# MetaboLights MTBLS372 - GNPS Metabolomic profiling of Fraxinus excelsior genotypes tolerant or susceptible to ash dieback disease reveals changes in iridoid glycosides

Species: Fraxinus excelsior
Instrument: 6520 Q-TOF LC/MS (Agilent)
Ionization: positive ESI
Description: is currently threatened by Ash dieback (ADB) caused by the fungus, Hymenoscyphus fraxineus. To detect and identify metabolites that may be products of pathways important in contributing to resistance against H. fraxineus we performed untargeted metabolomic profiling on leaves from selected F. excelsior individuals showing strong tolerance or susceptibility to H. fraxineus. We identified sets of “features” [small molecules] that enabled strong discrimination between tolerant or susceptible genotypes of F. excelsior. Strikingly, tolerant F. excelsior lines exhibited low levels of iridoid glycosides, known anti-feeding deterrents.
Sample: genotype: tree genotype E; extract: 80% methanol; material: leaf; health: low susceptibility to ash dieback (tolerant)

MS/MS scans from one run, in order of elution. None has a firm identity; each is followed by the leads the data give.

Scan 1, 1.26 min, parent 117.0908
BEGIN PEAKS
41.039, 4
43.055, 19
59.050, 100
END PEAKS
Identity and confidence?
Ion formula probably C6H13O2+. The call may need more than this one scan.

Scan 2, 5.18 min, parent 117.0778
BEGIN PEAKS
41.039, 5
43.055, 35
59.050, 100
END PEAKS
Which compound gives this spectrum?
By mass alone: 59.050 C3H7O+, 43.055 C3H7+, 41.039 C3H5+.

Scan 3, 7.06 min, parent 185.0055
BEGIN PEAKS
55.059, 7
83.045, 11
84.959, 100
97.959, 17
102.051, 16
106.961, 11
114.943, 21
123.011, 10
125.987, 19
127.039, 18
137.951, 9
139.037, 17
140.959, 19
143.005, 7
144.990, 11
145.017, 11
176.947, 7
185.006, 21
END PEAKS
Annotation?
No confident match or formula.

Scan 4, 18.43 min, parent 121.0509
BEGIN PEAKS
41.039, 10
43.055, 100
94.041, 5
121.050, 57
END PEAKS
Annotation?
Ion formula probably C5H5N4+. The call may need more than this one scan. Much of the strong signal is not assigned to this ion.

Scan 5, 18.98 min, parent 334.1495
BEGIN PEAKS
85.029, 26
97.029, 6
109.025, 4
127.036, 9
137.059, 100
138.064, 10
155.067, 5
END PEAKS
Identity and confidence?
By mass alone: 97.029 C5H5O2+, 85.029 C4H5O2+. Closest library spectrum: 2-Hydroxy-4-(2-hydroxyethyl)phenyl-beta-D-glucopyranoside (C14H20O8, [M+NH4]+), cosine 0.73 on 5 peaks; too weak to name it.

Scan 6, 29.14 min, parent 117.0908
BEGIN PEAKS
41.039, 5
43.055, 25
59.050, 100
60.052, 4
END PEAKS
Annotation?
Ion formula probably C6H13O2+. The call may need more than this one scan.

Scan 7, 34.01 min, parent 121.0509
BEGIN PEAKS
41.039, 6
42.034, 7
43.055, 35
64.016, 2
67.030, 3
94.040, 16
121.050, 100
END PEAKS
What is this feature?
Composition C5H5N4+; not identified further.
